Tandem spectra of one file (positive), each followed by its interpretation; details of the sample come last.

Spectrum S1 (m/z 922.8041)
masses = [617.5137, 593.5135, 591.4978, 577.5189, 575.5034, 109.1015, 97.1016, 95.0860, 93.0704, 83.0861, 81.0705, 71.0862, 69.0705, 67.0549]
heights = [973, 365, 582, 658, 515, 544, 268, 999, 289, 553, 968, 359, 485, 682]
label = ["", "C37H69O5+", "C37H67O5+", "C37H69O4+", "C37H67O4+", "C8H13+", "C7H13+", "C7H11+", "C7H9+", "C6H11+", "C6H9+", "C5H11+", "C5H9+", "C5H7+"]
ID: Ion C56H108NO8+, likely [M+NH4]+ of C56H104O8; structure open. Elutes at 11.9 min.

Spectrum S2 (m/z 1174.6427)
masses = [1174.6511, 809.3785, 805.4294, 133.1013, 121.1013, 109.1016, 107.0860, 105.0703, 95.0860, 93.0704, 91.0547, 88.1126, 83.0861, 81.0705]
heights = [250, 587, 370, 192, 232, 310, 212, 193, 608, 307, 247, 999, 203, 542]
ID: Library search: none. Formula: undetermined. Low-mass fragments fit 133.1013 C10H13+, 121.1013 C9H13+, 109.1016 C8H13+, 107.0860 C8H11+, 105.0703 C8H9+, 95.0860 C7H11+, 93.0704 C7H9+, 91.0547 C7H7+, 88.1126 C5H14N+, 83.0861 C6H11+, 81.0705 C6H9+. Elutes at 11.9 min.

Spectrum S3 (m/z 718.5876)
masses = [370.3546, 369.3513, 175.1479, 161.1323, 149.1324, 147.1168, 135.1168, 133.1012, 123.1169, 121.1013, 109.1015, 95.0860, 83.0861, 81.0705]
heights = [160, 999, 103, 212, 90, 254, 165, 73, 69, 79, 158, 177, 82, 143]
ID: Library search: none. Formula: undetermined. Low-mass fragments fit 149.1324 C11H17+, 147.1168 C11H15+, 135.1168 C10H15+, 133.1012 C10H13+, 123.1169 C9H15+, 121.1013 C9H13+, 109.1015 C8H13+, 95.0860 C7H11+, 83.0861 C6H11+, 81.0705 C6H9+. Elutes at 11.9 min.

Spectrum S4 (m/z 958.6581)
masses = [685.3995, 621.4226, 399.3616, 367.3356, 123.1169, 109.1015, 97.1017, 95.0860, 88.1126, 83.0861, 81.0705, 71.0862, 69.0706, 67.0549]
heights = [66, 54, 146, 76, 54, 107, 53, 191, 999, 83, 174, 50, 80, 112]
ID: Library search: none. Formula: undetermined. Low-mass fragments fit 123.1169 C9H15+, 109.1015 C8H13+, 97.1017 C7H13+, 95.0860 C7H11+, 88.1126 C5H14N+, 83.0861 C6H11+, 81.0705 C6H9+, 71.0862 C5H11+, 69.0706 C5H9+, 67.0549 C5H7+. Elutes at 12.0 min.

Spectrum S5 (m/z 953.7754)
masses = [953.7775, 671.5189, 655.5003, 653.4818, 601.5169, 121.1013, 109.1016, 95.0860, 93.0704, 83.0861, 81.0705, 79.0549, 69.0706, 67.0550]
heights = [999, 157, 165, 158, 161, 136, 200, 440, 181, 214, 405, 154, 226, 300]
label = ["precursor", "", "", "C39H66NaO6+", "", "C9H13+", "C8H13+", "C7H11+", "C7H9+", "C6H11+", "C6H9+", "C6H7+", "C5H9+", "C5H7+"]
ID: Ion C58H106NaO8+, likely [M+Na]+ of C58H106O8; structure open. Another ion of the same compound would help confirm this. Elutes at 11.9 min.

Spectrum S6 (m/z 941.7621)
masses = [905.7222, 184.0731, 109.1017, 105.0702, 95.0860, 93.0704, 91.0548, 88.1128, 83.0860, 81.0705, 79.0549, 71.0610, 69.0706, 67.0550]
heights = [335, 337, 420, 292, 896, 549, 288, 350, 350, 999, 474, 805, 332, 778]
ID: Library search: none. Formula: undetermined. Low-mass fragments fit 109.1017 C8H13+, 105.0702 C8H9+, 95.0860 C7H11+, 93.0704 C7H9+, 91.0548 C7H7+, 88.1128 C5H14N+, 83.0860 C6H11+, 81.0705 C6H9+, 79.0549 C6H7+, 71.0610 C3H7N2+, 69.0706 C5H9+, 67.0550 C5H7+. Elutes at 12.0 min.

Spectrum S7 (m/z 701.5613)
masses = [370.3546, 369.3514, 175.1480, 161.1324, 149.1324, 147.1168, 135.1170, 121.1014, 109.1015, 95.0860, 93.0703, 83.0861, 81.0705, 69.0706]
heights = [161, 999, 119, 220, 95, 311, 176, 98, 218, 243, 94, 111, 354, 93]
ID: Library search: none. Formula: undetermined. Low-mass fragments fit 149.1324 C11H17+, 147.1168 C11H15+, 135.1170 C10H15+, 121.1014 C9H13+, 109.1015 C8H13+, 95.0860 C7H11+, 93.0703 C7H9+, 83.0861 C6H11+, 81.0705 C6H9+, 69.0706 C5H9+. Elutes at 11.9 min.

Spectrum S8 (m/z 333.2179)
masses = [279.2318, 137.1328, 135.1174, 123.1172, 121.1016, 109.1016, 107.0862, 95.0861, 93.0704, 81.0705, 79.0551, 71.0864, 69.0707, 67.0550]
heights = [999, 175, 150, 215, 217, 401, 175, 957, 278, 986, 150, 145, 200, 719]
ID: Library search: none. Formula: undetermined. Low-mass fragments fit 137.1328 C10H17+, 135.1174 C10H15+, 123.1172 C9H15+, 121.1016 C9H13+, 109.1016 C8H13+, 107.0862 C8H11+, 95.0861 C7H11+, 93.0704 C7H9+, 81.0705 C6H9+, 79.0551 C6H7+, 71.0864 C5H11+, 69.0707 C5H9+, 67.0550 C5H7+. Elutes at 12.0 min.

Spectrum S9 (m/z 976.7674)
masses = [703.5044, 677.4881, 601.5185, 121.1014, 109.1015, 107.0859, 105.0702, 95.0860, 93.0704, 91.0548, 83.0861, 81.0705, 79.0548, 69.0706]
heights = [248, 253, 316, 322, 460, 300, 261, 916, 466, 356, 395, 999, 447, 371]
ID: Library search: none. Formula: undetermined. Low-mass fragments fit 121.1014 C9H13+, 109.1015 C8H13+, 107.0859 C8H11+, 105.0702 C8H9+, 95.0860 C7H11+, 93.0704 C7H9+, 91.0548 C7H7+, 83.0861 C6H11+, 81.0705 C6H9+, 79.0548 C6H7+, 69.0706 C5H9+. Elutes at 11.9 min.

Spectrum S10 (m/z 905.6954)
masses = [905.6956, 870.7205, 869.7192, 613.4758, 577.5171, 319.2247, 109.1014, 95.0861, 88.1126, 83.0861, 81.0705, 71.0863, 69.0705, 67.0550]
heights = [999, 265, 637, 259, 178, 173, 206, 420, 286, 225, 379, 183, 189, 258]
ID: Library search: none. Formula: undetermined. Precursor loses HCl to 869.7192. Low-mass fragments fit 109.1014 C8H13+, 95.0861 C7H11+, 88.1126 C5H14N+, 83.0861 C6H11+, 81.0705 C6H9+, 71.0863 C5H11+, 69.0705 C5H9+, 67.0550 C5H7+. Elutes at 12.0 min.

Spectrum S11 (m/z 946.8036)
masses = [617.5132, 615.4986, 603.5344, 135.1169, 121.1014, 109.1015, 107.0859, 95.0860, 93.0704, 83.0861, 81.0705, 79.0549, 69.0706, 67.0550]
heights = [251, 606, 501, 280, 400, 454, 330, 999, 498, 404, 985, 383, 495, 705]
label = ["C39H69O5+", "C39H67O5+", "C39H71O4+", "C10H15+", "C9H13+", "C8H13+", "C8H11+", "C7H11+", "C7H9+", "C6H11+", "C6H9+", "C6H7+", "C5H9+", "C5H7+"]
ID: Tentative composition C58H108NO8+. Elutes at 11.9 min.

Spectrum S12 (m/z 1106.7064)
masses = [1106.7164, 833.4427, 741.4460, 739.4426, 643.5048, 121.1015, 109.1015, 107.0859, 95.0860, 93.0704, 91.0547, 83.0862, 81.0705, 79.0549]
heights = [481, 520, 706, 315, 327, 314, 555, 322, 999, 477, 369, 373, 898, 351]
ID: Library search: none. Formula: undetermined. Low-mass fragments fit 121.1015 C9H13+, 109.1015 C8H13+, 107.0859 C8H11+, 95.0860 C7H11+, 93.0704 C7H9+, 91.0547 C7H7+, 83.0862 C6H11+, 81.0705 C6H9+, 79.0549 C6H7+. Elutes at 12.0 min.

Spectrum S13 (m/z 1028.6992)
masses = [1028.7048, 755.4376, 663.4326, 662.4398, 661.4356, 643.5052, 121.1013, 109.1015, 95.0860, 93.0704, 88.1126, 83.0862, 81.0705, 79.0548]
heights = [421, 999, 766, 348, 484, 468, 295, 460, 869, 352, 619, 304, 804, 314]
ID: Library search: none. Formula: undetermined. Low-mass fragments fit 121.1013 C9H13+, 109.1015 C8H13+, 95.0860 C7H11+, 93.0704 C7H9+, 88.1126 C5H14N+, 83.0862 C6H11+, 81.0705 C6H9+, 79.0548 C6H7+. Elutes at 11.9 min.

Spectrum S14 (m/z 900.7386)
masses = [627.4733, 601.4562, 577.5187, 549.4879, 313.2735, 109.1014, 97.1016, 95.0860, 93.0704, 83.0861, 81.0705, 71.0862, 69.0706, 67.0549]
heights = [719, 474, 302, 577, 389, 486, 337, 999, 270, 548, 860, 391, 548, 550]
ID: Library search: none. Formula: undetermined. Low-mass fragments fit 109.1014 C8H13+, 97.1016 C7H13+, 95.0860 C7H11+, 93.0704 C7H9+, 83.0861 C6H11+, 81.0705 C6H9+, 71.0862 C5H11+, 69.0706 C5H9+, 67.0549 C5H7+. Elutes at 11.9 min.

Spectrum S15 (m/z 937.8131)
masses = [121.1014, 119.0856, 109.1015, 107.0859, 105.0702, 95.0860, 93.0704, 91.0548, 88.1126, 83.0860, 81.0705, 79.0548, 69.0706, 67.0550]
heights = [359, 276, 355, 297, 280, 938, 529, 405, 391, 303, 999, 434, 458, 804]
label = ["C9H13+", "C9H11+", "C8H13+", "C8H11+", "C8H9+", "C7H11+", "C7H9+", "C7H7+", "C5H14N+", "C6H11+", "C6H9+", "C6H7+", "C5H9+", "C5H7+"]
ID: Tentative composition C56H109N2O8+. Another ion of the same compound would help confirm this. Elutes at 11.9 min.

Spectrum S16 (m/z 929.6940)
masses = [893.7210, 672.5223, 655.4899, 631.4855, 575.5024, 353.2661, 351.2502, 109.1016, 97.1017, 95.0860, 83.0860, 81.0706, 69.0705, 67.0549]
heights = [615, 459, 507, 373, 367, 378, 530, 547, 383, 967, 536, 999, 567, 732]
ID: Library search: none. Formula: undetermined. Precursor loses HCl to 893.7210. Low-mass fragments fit 109.1016 C8H13+, 97.1017 C7H13+, 95.0860 C7H11+, 83.0860 C6H11+, 81.0706 C6H9+, 69.0705 C5H9+, 67.0549 C5H7+. Elutes at 11.9 min.

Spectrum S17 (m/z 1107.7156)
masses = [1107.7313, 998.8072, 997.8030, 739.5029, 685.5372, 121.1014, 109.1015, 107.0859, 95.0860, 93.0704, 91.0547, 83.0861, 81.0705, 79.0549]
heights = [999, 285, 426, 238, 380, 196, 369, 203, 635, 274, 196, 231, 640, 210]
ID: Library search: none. Formula: undetermined. Low-mass fragments fit 121.1014 C9H13+, 109.1015 C8H13+, 107.0859 C8H11+, 95.0860 C7H11+, 93.0704 C7H9+, 91.0547 C7H7+, 83.0861 C6H11+, 81.0705 C6H9+, 79.0549 C6H7+. Elutes at 11.8 min.

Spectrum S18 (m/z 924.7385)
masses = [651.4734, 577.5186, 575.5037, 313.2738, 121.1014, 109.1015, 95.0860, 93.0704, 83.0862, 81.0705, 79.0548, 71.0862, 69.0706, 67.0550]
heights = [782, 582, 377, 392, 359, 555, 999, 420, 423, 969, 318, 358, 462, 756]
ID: Tentative composition C56H100NaO8+. Elutes at 11.9 min.

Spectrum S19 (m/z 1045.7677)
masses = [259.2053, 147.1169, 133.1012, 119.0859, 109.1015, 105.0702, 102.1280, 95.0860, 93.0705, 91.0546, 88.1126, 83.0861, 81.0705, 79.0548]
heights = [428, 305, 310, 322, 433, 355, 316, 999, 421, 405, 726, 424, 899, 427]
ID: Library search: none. Formula: undetermined. Low-mass fragments fit 147.1169 C11H15+, 133.1012 C10H13+, 119.0859 C9H11+, 109.1015 C8H13+, 105.0702 C8H9+, 102.1280 C6H16N+, 95.0860 C7H11+, 93.0705 C7H9+, 91.0546 C7H7+, 88.1126 C5H14N+, 83.0861 C6H11+, 81.0705 C6H9+, 79.0548 C6H7+. Elutes at 11.8 min.

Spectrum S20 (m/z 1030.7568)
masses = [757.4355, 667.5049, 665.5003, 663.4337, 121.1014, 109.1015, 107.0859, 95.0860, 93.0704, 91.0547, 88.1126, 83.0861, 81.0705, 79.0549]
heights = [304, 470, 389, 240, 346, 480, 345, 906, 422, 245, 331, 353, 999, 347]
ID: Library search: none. Formula: undetermined. Low-mass fragments fit 121.1014 C9H13+, 109.1015 C8H13+, 107.0859 C8H11+, 95.0860 C7H11+, 93.0704 C7H9+, 91.0547 C7H7+, 88.1126 C5H14N+, 83.0861 C6H11+, 81.0705 C6H9+, 79.0549 C6H7+. Elutes at 11.9 min.

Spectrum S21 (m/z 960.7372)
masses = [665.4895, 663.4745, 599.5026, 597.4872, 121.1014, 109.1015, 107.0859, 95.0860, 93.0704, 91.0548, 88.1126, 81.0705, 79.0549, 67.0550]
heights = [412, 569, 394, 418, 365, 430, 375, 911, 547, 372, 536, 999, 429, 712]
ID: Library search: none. Formula: undetermined. Low-mass fragments fit 121.1014 C9H13+, 109.1015 C8H13+, 107.0859 C8H11+, 95.0860 C7H11+, 93.0704 C7H9+, 91.0548 C7H7+, 88.1126 C5H14N+, 81.0705 C6H9+, 79.0549 C6H7+, 67.0550 C5H7+. Elutes at 11.9 min.

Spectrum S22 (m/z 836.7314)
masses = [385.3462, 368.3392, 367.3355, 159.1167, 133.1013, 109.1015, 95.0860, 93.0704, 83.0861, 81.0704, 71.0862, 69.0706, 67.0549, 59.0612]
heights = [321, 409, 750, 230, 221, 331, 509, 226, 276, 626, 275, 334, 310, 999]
label = ["C27H45O+", "", "C27H43+", "C12H15+", "C10H13+", "C8H13+", "C7H11+", "C7H9+", "C6H11+", "C6H9+", "C5H11+", "C5H9+", "C5H7+", ""]
ID: Tentative composition C51H98NO7+. Elutes at 11.9 min.

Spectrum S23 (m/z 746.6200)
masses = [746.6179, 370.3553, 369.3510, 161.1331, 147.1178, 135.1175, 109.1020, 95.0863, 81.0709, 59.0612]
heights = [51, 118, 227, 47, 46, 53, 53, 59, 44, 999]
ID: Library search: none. Formula: undetermined. Low-mass fragments fit 135.1175 C10H15+, 109.1020 C8H13+, 95.0863 C7H11+, 59.0612 C2H7N2+. Elutes at 11.9 min.

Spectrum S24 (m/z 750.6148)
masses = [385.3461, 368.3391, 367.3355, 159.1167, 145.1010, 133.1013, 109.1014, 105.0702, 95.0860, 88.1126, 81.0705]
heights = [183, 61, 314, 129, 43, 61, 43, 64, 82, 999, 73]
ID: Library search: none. Candidate ion formulas, none certain: C52H80NO2+ 0.18. Low-mass fragments fit 133.1013 C10H13+, 105.0702 C8H9+, 95.0860 C7H11+, 88.1126 C5H14N+, 81.0705 C6H9+. Elutes at 12.0 min.

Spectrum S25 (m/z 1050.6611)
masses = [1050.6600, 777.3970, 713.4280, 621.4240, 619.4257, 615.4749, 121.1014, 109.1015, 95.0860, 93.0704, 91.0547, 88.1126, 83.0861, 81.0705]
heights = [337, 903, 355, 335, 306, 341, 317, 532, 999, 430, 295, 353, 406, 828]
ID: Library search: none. Formula: undetermined. Low-mass fragments fit 121.1014 C9H13+, 109.1015 C8H13+, 95.0860 C7H11+, 93.0704 C7H9+, 91.0547 C7H7+, 88.1126 C5H14N+, 83.0861 C6H11+, 81.0705 C6H9+. Elutes at 11.9 min.

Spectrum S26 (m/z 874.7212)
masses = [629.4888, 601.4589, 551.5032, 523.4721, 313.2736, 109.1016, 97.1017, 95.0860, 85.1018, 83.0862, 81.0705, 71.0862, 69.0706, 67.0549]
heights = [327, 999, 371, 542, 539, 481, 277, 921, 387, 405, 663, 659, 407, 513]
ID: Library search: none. Formula: undetermined. Low-mass fragments fit 109.1016 C8H13+, 97.1017 C7H13+, 95.0860 C7H11+, 85.1018 C6H13+, 83.0862 C6H11+, 81.0705 C6H9+, 71.0862 C5H11+, 69.0706 C5H9+, 67.0549 C5H7+. Elutes at 11.9 min.

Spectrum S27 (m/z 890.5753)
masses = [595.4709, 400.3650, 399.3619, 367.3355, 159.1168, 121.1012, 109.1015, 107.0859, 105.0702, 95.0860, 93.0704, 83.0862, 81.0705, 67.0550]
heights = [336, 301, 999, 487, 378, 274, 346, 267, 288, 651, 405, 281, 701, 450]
label = ["C32H68O7P+", "", "C28H47O+", "C27H43+", "C12H15+", "C9H13+", "C8H13+", "C8H11+", "C8H9+", "C7H11+", "C7H9+", "C6H11+", "C6H9+", "C5H7+"]
ID: Tentatively the lipid PI 37:4 (C46H81O13P, [M+NH4]+). The call may need more than this one scan. Elutes at 11.9 min.

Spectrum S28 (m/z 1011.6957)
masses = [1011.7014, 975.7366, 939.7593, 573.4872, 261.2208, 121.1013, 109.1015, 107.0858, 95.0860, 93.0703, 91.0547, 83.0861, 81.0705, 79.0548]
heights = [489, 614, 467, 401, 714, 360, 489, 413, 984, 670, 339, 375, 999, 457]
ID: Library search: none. Formula: undetermined. Low-mass fragments fit 121.1013 C9H13+, 109.1015 C8H13+, 107.0858 C8H11+, 95.0860 C7H11+, 93.0703 C7H9+, 91.0547 C7H7+, 83.0861 C6H11+, 81.0705 C6H9+, 79.0548 C6H7+. Elutes at 11.9 min.

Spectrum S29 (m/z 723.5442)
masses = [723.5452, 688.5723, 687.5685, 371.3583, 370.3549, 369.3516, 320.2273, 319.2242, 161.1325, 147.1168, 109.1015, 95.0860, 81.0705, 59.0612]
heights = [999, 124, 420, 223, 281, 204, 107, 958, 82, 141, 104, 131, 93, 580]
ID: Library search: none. Formula: undetermined. Precursor loses HCl to 687.5685. Low-mass fragments fit 161.1325 C12H17+, 147.1168 C11H15+, 109.1015 C8H13+, 95.0860 C7H11+, 81.0705 C6H9+, 59.0612 C2H7N2+. Elutes at 11.9 min.

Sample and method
Sample origin: Homo sapiens
This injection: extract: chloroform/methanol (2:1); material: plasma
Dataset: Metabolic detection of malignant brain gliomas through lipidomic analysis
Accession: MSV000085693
